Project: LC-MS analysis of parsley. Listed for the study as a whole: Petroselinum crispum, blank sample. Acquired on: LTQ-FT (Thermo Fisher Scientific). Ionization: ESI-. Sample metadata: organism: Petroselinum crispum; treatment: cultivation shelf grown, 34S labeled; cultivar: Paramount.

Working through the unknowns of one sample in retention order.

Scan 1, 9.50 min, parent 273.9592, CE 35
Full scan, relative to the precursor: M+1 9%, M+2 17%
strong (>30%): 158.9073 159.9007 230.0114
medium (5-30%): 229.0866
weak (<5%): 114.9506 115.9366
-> Reads as inorganic or metal-containing ion.

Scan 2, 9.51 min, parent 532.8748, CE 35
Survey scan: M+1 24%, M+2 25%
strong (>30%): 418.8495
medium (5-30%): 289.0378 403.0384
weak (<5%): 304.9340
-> Reads as inorganic or metal-containing ion.

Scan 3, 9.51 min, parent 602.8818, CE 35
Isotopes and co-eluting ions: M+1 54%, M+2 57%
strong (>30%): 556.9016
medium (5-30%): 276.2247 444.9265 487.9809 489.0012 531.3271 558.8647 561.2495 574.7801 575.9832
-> Reads as inorganic or metal-containing ion.

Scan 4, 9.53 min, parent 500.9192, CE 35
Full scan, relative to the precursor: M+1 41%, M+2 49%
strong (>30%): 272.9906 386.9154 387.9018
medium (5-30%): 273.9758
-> Reads as inorganic or metal-containing ion.

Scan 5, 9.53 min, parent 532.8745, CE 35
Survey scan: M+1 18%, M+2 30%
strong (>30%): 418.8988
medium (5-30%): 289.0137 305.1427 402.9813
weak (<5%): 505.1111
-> Reads as inorganic or metal-containing ion. A better scan would help confirm this.

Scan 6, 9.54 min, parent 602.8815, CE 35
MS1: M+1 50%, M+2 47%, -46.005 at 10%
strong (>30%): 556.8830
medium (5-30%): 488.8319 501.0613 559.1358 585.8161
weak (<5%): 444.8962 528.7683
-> Reads as inorganic or metal-containing ion.

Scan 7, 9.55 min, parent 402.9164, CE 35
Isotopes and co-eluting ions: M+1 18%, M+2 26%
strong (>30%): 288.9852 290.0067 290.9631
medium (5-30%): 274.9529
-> Reads as inorganic or metal-containing ion.

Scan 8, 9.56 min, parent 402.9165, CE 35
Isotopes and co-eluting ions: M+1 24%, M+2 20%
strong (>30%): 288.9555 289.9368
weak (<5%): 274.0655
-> Reads as inorganic or metal-containing ion.

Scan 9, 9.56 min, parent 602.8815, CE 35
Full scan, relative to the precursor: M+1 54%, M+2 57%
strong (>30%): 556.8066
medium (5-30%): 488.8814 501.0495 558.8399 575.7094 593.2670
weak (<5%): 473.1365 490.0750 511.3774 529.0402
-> Reads as inorganic or metal-containing ion.

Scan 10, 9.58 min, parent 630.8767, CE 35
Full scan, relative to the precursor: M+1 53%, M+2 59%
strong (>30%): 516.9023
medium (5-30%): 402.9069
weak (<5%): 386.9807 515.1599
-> Reads as inorganic or metal-containing ion.

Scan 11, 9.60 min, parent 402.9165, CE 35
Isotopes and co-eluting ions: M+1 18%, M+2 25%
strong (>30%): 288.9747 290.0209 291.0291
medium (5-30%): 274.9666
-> Reads as inorganic or metal-containing ion. A better scan would help confirm this.

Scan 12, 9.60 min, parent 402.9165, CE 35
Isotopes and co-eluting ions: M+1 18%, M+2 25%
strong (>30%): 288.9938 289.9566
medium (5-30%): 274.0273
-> Reads as inorganic or metal-containing ion. A better scan would help confirm this.

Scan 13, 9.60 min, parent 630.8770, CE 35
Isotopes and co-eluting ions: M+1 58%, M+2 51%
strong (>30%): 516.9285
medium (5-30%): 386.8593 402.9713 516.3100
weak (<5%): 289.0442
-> Reads as inorganic or metal-containing ion.

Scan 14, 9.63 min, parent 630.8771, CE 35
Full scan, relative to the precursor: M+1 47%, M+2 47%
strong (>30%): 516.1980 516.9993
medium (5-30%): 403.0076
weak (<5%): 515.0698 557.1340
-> Reads as inorganic or metal-containing ion. A better scan would help confirm this.

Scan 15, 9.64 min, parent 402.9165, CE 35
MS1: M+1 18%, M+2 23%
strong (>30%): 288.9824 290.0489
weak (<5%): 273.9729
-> Reads as inorganic or metal-containing ion.

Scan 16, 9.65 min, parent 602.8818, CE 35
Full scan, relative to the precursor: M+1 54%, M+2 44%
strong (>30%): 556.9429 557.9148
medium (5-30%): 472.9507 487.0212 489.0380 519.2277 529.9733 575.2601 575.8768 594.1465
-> Reads as inorganic or metal-containing ion.

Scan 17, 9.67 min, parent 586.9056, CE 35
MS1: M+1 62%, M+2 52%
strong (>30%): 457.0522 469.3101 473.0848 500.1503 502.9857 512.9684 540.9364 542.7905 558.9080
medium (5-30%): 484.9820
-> Reads as inorganic or metal-containing ion.

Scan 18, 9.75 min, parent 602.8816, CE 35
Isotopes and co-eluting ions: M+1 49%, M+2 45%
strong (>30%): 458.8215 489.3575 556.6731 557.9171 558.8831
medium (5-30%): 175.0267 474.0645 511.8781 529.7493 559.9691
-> Reads as inorganic or metal-containing ion.

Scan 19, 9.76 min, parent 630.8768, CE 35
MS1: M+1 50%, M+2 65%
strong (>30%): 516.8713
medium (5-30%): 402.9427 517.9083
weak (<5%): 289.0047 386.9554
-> Reads as inorganic or metal-containing ion.

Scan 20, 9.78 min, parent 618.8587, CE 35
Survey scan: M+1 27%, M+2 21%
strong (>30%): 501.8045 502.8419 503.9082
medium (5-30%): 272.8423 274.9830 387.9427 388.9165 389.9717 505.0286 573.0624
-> Reads as inorganic or metal-containing ion.

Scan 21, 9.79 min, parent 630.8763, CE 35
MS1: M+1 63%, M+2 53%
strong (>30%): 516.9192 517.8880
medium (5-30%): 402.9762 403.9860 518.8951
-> Reads as inorganic or metal-containing ion.

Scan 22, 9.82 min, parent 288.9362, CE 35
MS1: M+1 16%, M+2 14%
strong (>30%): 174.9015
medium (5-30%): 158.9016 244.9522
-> Reads as inorganic or metal-containing ion.

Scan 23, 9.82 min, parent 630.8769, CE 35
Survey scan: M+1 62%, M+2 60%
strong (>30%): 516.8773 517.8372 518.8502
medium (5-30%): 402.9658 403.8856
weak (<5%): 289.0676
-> Reads as inorganic or metal-containing ion.

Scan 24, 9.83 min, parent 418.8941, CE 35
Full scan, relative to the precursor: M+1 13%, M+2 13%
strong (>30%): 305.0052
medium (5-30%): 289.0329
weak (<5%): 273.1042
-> Reads as inorganic or metal-containing ion. A better scan would help confirm this.

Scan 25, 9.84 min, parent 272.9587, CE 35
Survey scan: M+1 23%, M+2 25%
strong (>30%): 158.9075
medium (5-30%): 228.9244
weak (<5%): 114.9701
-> Reads as inorganic or metal-containing ion. A better scan would help confirm this.

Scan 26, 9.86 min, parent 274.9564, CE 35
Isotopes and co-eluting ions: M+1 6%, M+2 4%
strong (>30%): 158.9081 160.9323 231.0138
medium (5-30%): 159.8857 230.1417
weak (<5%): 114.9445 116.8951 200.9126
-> Reads as inorganic or metal-containing ion.

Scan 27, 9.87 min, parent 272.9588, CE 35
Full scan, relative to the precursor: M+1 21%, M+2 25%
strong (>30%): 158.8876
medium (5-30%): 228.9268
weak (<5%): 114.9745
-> Reads as inorganic or metal-containing ion.

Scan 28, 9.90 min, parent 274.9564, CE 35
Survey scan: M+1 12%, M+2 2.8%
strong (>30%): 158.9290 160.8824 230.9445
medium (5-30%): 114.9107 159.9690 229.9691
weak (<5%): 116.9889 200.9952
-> Reads as inorganic or metal-containing ion.

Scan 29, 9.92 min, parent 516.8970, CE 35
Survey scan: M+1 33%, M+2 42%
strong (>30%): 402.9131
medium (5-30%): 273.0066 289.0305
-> Reads as inorganic or metal-containing ion. A better scan would help confirm this.

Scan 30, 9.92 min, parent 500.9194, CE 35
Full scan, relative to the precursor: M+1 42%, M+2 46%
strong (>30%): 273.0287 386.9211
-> Reads as inorganic or metal-containing ion. A better scan would help confirm this.

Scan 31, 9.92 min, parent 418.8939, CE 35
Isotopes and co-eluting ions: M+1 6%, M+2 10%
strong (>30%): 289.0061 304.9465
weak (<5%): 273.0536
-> Reads as inorganic or metal-containing ion. A better scan would help confirm this.

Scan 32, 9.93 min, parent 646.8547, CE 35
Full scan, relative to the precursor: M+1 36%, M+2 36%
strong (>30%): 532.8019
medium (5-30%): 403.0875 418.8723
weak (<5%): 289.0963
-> Reads as inorganic or metal-containing ion.

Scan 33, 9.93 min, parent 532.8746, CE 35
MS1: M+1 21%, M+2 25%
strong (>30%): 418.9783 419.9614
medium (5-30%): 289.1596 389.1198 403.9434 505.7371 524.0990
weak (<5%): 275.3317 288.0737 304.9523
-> Reads as inorganic or metal-containing ion.

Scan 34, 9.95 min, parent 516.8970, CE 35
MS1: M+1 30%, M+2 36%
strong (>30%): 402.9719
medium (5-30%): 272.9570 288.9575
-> Reads as inorganic or metal-containing ion. A better scan would help confirm this.
